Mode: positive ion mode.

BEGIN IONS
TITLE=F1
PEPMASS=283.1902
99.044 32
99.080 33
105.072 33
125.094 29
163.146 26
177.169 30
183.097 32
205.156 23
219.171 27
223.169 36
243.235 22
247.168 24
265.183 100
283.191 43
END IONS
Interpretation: Best ion formula, uncertain: C16H27O4+. Much of the strong signal is not assigned to this ion. Retention 3.1 min.

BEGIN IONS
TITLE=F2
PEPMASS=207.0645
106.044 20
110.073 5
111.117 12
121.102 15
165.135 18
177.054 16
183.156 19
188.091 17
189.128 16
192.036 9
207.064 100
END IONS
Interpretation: Best ion formula, uncertain: C11H11O4+. A better scan would help confirm this. Retention 4.3 min.

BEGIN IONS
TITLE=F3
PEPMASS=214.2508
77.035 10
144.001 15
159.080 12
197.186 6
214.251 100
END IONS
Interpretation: Best ion formula, uncertain: C14H32N+. A better scan would help confirm this. Retention 5.1 min.

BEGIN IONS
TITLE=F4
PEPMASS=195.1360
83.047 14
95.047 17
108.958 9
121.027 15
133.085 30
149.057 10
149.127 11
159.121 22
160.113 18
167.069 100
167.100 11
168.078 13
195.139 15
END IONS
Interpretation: Best ion formula, uncertain: C12H19O2+. Possibly formed in the source. Much of the strong signal is not assigned to this ion. Retention 5.2 min.

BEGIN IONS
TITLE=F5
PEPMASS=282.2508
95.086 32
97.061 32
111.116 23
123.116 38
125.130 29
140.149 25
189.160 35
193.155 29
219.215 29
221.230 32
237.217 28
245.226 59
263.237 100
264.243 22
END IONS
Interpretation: Best ion formula, uncertain: C18H33O2+. What was isolated is the M+1 isotope of that ion. Retention 6.2 min.

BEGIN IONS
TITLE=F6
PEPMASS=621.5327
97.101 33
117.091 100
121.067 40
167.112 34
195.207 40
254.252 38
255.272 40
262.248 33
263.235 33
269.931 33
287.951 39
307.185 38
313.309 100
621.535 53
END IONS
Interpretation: Best ion formula, uncertain: C35H73O8+. A better scan would help confirm this. Retention 9.2 min.

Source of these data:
Sample origin: Homo sapiens
MS platform: maXis
Preparation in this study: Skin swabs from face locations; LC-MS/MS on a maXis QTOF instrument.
Time: day 1, 24 hours after first use
Treatment: Colgate facial cleanser
Material: facial skin swab
Study: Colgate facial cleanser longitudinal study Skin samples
Tags: Facial cleanser, skin, temporal
Accession: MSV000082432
